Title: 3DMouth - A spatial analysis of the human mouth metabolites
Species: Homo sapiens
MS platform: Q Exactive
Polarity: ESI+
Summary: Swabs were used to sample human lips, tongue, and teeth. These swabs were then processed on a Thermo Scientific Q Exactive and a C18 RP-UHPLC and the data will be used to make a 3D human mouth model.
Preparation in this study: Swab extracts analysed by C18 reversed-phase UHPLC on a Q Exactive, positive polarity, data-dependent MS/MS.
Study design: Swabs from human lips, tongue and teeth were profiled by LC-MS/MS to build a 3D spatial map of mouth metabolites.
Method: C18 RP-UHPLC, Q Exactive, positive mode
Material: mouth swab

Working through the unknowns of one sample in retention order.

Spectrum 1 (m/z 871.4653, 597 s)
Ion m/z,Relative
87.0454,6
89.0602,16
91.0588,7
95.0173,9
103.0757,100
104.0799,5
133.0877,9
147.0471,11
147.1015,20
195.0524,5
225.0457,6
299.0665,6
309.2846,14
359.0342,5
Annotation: By mass alone: 103.0757 C5H11O2+, 89.0602 C4H9O2+. Commonly read as 89.0602 (polyethylene glycol unit), though other structures fit.

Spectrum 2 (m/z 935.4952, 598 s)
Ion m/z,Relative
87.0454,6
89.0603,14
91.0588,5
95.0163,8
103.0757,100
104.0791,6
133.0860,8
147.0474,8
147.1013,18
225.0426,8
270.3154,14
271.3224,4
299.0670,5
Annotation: By mass alone: 103.0757 C5H11O2+, 89.0603 C4H9O2+.

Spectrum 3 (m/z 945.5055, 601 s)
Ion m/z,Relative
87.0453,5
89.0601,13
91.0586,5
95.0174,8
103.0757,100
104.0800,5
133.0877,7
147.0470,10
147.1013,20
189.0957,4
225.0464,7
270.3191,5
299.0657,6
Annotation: By mass alone: 103.0757 C5H11O2+, 89.0601 C4H9O2+.

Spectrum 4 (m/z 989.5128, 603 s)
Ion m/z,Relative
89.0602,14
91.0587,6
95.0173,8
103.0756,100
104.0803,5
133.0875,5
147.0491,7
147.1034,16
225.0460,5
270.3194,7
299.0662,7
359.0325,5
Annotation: By mass alone: 103.0756 C5H11O2+, 89.0602 C4H9O2+.

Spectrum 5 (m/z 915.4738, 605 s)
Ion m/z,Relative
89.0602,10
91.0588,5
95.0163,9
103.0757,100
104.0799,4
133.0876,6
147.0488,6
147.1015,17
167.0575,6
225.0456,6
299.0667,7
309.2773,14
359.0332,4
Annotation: By mass alone: 103.0757 C5H11O2+, 89.0602 C4H9O2+.

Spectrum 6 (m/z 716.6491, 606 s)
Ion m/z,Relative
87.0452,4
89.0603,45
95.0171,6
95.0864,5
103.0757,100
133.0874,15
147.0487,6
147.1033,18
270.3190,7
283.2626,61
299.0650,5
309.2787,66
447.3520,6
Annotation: Ion formula probably C46H87NO2P+.

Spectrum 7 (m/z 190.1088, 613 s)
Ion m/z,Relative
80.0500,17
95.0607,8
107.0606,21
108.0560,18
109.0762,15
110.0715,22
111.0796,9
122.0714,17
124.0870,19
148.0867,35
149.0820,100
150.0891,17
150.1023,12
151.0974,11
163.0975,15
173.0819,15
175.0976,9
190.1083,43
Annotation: Composition C9H12N5+; not identified further. This scan alone may not settle the call. (p = 0.93).
Annotated peaks: 80.0500 = C5H6N+ | 95.0607 = C5H7N2+ (C4H5N3 lost) | 107.0606 = C6H7N2+ (C3H5N3 lost) | 108.0560 = C5H6N3+ (C4H6N2 lost) | 109.0762 = C6H9N2+ (C3H3N3 lost) | 110.0715 = C5H8N3+ (C4H4N2 lost) | 122.0714 = C6H8N3+ (C3H4N2 lost) | 124.0870 = C6H10N3+ (C3H2N2 lost) | 149.0820 = C7H9N4+ (C2H3N lost) | 190.1083 = C9H12N5+ precursor

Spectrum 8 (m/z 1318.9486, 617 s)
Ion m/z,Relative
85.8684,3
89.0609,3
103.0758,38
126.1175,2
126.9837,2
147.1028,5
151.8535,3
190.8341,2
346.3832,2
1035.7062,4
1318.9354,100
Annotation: By mass alone: 147.1028 C7H15O3+, 103.0758 C5H11O2+, 89.0609 C4H9O2+.
